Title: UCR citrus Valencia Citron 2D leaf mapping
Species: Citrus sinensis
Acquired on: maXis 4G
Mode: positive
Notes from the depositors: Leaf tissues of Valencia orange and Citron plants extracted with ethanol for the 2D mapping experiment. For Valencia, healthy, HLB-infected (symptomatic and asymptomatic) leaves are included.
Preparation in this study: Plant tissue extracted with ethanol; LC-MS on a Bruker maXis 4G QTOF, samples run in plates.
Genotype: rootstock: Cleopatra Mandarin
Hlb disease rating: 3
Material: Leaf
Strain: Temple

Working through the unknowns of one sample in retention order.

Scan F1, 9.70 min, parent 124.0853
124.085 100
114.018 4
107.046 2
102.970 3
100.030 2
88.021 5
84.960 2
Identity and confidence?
Reads as inorganic or metal-containing ion. This scan alone may not settle the call.

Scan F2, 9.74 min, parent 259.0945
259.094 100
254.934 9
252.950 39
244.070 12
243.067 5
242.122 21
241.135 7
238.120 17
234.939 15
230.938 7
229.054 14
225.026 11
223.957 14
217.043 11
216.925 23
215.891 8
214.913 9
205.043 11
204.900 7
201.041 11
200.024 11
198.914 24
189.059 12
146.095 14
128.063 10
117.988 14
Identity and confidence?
Composition C15H15O4+; not identified further. This scan alone may not settle the call. Some main peaks are unassigned, so the spectrum may be mixed.

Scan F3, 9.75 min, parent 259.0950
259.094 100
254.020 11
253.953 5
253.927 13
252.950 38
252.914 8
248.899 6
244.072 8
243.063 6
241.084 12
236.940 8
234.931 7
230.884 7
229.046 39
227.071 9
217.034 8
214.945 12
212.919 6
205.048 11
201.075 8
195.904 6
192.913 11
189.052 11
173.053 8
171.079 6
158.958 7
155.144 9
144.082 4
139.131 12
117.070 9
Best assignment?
Composition C15H15O4+; not identified further. This scan alone may not settle the call.

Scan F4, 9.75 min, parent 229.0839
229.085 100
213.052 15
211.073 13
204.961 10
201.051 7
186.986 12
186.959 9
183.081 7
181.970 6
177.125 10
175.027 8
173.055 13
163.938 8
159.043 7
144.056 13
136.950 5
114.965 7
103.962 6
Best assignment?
Tentative composition C14H13O3+. This scan alone may not settle the call.

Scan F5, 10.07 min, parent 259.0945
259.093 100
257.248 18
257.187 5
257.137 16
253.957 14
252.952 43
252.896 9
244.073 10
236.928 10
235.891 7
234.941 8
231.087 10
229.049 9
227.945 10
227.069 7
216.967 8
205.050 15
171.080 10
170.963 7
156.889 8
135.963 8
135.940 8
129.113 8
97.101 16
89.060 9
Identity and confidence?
Neutral losses: CH4O to 227.069. Formula: undetermined. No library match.

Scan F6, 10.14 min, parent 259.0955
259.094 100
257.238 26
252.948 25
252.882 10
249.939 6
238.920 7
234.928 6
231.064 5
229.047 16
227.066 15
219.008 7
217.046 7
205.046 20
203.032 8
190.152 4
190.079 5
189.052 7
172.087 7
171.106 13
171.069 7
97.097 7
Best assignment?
Composition C15H15O4+; not identified further. This scan alone may not settle the call. Some main peaks are unassigned, so the spectrum may be mixed.

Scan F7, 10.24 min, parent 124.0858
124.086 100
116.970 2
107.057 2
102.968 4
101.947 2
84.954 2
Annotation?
Tentative composition C6H10N3+. This scan alone may not settle the call.

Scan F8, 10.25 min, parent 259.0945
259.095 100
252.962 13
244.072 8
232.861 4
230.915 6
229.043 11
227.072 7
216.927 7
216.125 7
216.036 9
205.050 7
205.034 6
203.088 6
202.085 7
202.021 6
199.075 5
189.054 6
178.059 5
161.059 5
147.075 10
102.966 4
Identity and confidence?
Composition C15H15O4+; not identified further. This scan alone may not settle the call.

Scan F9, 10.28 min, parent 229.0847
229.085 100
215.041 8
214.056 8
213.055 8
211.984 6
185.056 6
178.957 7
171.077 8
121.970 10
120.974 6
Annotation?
Composition C14H13O3+; not identified further. This scan alone may not settle the call.

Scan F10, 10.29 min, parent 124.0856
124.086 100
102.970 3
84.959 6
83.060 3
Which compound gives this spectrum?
Reads as inorganic or metal-containing ion. This scan alone may not settle the call.

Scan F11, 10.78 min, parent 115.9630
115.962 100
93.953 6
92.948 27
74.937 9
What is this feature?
Reads as inorganic or metal-containing ion. This scan alone may not settle the call.

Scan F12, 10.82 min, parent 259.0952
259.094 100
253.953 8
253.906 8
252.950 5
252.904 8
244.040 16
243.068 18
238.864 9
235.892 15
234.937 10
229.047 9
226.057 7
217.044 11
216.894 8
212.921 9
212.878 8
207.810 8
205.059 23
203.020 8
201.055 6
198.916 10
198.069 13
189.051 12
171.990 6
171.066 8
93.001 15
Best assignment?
Tentative composition C15H15O4+. This scan alone may not settle the call.

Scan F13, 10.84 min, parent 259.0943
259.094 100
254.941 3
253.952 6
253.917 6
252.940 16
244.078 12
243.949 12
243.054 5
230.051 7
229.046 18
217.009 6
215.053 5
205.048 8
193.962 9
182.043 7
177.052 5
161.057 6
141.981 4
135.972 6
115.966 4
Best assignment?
Composition C15H15O4+; not identified further. This scan alone may not settle the call.

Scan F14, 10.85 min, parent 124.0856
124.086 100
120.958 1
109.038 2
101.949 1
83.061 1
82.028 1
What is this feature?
Reads as inorganic or metal-containing ion. This scan alone may not settle the call.

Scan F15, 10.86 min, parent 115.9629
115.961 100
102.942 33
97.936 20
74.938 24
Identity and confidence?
Reads as inorganic or metal-containing ion. This scan alone may not settle the call.

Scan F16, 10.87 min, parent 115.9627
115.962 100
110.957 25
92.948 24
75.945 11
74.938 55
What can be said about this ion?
Reads as inorganic or metal-containing ion. This scan alone may not settle the call.
